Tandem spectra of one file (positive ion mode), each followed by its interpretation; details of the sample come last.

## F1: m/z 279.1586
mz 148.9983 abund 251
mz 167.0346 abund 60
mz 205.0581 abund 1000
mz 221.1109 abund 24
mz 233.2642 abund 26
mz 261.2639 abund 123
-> Ion formula C16H23O4+; adduct and structure open. A better scan would help confirm this. Much of the strong signal is not assigned to this ion. Retention 1442 s.

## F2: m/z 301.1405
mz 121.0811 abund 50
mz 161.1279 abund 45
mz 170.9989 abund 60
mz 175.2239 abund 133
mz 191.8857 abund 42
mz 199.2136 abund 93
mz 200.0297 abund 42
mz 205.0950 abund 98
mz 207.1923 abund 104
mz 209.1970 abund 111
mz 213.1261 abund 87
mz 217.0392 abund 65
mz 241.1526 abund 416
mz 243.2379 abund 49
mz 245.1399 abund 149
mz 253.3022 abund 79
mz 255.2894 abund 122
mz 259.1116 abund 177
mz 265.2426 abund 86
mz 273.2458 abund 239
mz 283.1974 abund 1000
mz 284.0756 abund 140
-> Ion formula probably C16H22NaO4+. A better scan would help confirm this. Much of the strong signal is not assigned to this ion. Retention 1444 s.

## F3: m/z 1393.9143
mz 95.0854 abund 46 C7H11+
mz 97.1011 abund 20
mz 109.1012 abund 26
mz 121.1013 abund 42 C9H13+
mz 135.1171 abund 42 C10H15+
mz 149.1326 abund 20
mz 176.9927 abund 49 C3H7NaO5P+
mz 195.0032 abund 35
mz 219.2113 abund 27
mz 237.2218 abund 69 C16H29O+
mz 256.9591 abund 125 C3H8NaO8P2+
mz 274.9697 abund 1000 C3H10NaO9P2+
mz 545.4568 abund 49
mz 547.4727 abund 405
mz 573.4882 abund 405
mz 575.5035 abund 58
mz 585.2214 abund 26
mz 821.4365 abund 25
mz 847.4509 abund 24
-> A weak lead: CL 66:5, C75H136O17P2, [M+Na]+. Retention 1451 s.

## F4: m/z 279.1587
mz 109.1006 abund 35
mz 149.0234 abund 1000 C8H5O3+ (loss of C8H18O)
mz 279.1566 abund 125 precursor
-> Ion C16H23O4+, likely [M+H]+ of C16H22O4; structure open. Class: Benzene and substituted derivatives. A better scan would help confirm this. Retention 1453 s.
Candidates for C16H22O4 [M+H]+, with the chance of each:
Dibutyl phthalate, CCCCOC(=O)c1ccccc1C(=O)OCCCC 25%
Diisobutyl phthalate, CC(C)COC(=O)c1ccccc1C(=O)OCC(C)C 6%
Octyl hydrogen phthalate, CCCCCCCCOC(=O)c1ccccc1C(=O)O 6%
not listed 63%

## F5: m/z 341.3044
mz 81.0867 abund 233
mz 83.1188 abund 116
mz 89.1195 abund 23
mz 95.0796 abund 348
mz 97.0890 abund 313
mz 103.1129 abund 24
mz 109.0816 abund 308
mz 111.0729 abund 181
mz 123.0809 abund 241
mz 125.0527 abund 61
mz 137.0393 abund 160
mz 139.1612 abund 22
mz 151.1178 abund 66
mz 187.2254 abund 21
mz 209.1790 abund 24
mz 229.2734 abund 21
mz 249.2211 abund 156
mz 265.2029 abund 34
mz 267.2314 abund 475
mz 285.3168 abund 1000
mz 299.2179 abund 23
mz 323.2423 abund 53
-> Ion formula probably C21H41O3+. Retention 1454 s.

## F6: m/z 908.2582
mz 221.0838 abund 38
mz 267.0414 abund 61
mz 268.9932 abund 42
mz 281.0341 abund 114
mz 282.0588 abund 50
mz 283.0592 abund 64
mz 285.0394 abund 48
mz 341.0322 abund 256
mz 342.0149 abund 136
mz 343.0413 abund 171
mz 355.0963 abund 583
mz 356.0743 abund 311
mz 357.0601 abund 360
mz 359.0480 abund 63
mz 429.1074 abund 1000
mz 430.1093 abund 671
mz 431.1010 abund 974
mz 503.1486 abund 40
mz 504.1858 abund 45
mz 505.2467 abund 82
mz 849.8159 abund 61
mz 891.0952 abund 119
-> Reads as siloxane background ion. A better scan would help confirm this. Retention 1457 s.

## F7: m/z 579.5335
mz 95.0854 abund 545 C7H11+
mz 96.0888 abund 25
mz 97.1011 abund 222 C7H13+
mz 98.1045 abund 11
mz 109.1013 abund 420 C8H13+
mz 110.1046 abund 22
mz 111.1169 abund 113 C8H15+
mz 123.1171 abund 249 C9H15+
mz 124.1204 abund 13
mz 125.1326 abund 36 C9H17+
mz 137.1328 abund 120 C10H17+
mz 151.1484 abund 51 C11H19+
mz 165.1640 abund 33 C12H21+
mz 179.1801 abund 17
mz 221.2269 abund 37 C16H29+
mz 239.2374 abund 168 C16H31O+
mz 240.2410 abund 19
mz 249.2583 abund 33 C18H33+
mz 267.2687 abund 93 C18H35O+
mz 268.2725 abund 15
mz 579.5354 abund 1000 precursor
-> Ion formula probably C37H71O4+. Retention 1459 s.

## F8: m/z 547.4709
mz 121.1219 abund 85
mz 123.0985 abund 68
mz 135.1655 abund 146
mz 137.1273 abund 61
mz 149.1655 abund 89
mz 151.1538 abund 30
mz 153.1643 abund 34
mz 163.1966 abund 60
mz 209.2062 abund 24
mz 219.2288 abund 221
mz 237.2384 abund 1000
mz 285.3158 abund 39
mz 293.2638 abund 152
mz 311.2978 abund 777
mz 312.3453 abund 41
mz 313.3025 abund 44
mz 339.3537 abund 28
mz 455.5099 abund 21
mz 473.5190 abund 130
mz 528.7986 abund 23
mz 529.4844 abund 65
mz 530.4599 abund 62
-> Ion formula probably C35H63O4+. A better scan would help confirm this. Much of the strong signal is not assigned to this ion. Retention 1459 s.

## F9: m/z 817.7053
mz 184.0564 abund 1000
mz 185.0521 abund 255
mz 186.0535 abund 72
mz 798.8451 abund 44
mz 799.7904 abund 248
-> Ion formula probably C47H96N2O6P+. What was isolated is the M+2 isotope of that ion. Retention 1461 s.

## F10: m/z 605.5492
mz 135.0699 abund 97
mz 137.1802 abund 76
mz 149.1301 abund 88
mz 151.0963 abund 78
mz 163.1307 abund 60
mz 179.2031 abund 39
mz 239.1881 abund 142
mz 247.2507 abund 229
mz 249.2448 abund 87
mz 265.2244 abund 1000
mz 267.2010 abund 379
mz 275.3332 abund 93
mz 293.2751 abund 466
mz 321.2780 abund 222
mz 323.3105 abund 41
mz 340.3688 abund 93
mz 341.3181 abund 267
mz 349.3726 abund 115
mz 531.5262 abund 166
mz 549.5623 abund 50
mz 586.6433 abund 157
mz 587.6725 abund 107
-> Ion formula probably C39H73O4+. Retention 1461 s.

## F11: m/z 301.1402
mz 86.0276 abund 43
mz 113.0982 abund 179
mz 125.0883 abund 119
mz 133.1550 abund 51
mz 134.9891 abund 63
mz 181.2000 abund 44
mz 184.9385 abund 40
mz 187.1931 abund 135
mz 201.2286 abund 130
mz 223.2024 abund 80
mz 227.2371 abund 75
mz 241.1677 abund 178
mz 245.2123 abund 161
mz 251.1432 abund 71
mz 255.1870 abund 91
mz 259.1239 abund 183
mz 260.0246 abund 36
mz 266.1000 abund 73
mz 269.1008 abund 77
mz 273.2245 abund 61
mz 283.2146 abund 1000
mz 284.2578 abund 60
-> Ion formula C16H22NaO4+; adduct and structure open. This ion alone may not settle the call. Much of the strong signal is not assigned to this ion. Retention 1462 s.

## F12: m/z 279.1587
mz 138.1766 abund 21
mz 149.0235 abund 1000 C8H5O3+ (loss of C8H18O)
mz 250.1004 abund 26
mz 261.1061 abund 29
mz 279.1564 abund 109 precursor
-> Ion C16H23O4+, likely [M+H]+ of C16H22O4; structure open. Class: Benzene and substituted derivatives. Retention 1462 s.
Candidates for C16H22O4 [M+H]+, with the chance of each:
Dibutyl phthalate, CCCCOC(=O)c1ccccc1C(=O)OCCCC 27%
Diisobutyl phthalate, CC(C)COC(=O)c1ccccc1C(=O)OCC(C)C 6%
Octyl hydrogen phthalate, CCCCCCCCOC(=O)c1ccccc1C(=O)O 6%
not listed 61%

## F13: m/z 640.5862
mz 177.1071 abund 33
mz 184.8073 abund 35
mz 188.0328 abund 31
mz 251.1987 abund 33
mz 255.2320 abund 95 C16H31O2+
mz 264.2668 abund 45
mz 283.2635 abund 1000 C18H35O2+
mz 284.2719 abund 41
mz 302.7915 abund 33
mz 311.2949 abund 170 C20H39O2+
mz 339.2915 abund 78
mz 339.8209 abund 37
mz 341.3048 abund 58 C21H41O3+
mz 371.7010 abund 40
mz 417.0518 abund 35
mz 499.8205 abund 34
mz 514.5165 abund 36
mz 605.5542 abund 71
mz 622.6246 abund 43
mz 626.0579 abund 42
-> Ion formula probably C39H78NO5+. Retention 1463 s.

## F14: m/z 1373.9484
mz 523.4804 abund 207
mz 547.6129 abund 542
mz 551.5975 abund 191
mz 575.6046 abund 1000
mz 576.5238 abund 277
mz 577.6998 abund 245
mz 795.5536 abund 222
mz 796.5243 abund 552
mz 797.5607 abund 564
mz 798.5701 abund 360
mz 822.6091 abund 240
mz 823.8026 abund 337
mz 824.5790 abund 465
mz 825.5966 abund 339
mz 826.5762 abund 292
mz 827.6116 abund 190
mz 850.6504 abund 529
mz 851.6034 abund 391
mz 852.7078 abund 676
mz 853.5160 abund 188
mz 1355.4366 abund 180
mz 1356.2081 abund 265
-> Ion formula probably C75H139O17P2+. This ion alone may not settle the call. Much of the strong signal is not assigned to this ion. Retention 1467 s.

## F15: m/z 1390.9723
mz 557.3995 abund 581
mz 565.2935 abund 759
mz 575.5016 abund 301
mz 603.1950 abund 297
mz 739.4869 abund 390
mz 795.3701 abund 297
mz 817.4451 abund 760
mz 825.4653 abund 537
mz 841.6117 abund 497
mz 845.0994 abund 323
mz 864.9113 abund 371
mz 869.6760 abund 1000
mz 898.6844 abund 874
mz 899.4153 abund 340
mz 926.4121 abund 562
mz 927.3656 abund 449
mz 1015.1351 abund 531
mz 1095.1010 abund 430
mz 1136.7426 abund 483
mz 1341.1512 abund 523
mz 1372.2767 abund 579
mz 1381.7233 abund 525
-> Ion formula probably C75H142NO17P2+. Retention 1468 s.

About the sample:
Sample origin: Homo sapiens
Mass spectrometer: LTQ Orbitrap Velos
Extract: chloroform/methanol lipid phase (MPLEx)
Time: 72 h
Method: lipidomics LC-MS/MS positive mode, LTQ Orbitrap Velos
Treatment: mock infection (no virus)
Material: hepatocarcinoma cell line cells
Title: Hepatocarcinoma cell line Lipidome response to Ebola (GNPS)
